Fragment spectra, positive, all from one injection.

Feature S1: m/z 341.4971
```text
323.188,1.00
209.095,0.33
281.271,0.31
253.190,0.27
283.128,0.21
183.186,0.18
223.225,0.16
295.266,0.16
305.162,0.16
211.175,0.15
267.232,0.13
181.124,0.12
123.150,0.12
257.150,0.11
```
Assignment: Unknown. It comes off at 663 s.

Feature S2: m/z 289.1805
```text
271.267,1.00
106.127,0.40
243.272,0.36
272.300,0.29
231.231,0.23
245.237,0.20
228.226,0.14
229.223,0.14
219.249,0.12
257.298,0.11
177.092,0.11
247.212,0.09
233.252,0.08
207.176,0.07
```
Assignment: Ion formula probably C18H25O3+. This scan alone may not settle the call. Some main peaks are unassigned, so the spectrum may be mixed. It comes off at 924 s.

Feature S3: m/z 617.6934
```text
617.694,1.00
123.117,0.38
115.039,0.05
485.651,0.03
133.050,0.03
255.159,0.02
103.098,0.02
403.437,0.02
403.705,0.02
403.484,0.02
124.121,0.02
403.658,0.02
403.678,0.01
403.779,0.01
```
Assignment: Fragments with one fitting formula: 123.117 C9H15+, 115.039 C5H7O3+, 103.098 C3H11N4+. It comes off at 1133 s.

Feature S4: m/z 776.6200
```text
522.389,1.00 C27H57NO6P+
744.681,0.47
390.271,0.21
184.131,0.21
759.519,0.11
758.566,0.10
652.575,0.09 C40H79NO3P+
387.393,0.06
392.312,0.06
237.135,0.05
185.047,0.03
691.336,0.03
718.532,0.03
```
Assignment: Likely the lipid PC 35:0 (C43H86NO8P, [M+H]+). This scan alone may not settle the call. It comes off at 1253 s.

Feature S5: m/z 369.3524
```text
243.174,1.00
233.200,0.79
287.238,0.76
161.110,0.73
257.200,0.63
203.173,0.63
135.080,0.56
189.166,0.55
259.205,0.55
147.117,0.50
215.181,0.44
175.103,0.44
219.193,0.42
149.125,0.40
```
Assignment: Composition C27H45+; not identified further. This scan alone may not settle the call. Some main peaks are unassigned, so the spectrum may be mixed. It comes off at 1569 s.

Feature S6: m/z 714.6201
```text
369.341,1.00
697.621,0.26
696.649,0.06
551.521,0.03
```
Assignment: Ion formula probably C49H80NO2+. This scan alone may not settle the call. It comes off at 1667 s.

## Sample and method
MS platform: LTQ Velos ETD
Method: LC-MS/MS lipidomics, positive mode
Run type: pooled QC
Title: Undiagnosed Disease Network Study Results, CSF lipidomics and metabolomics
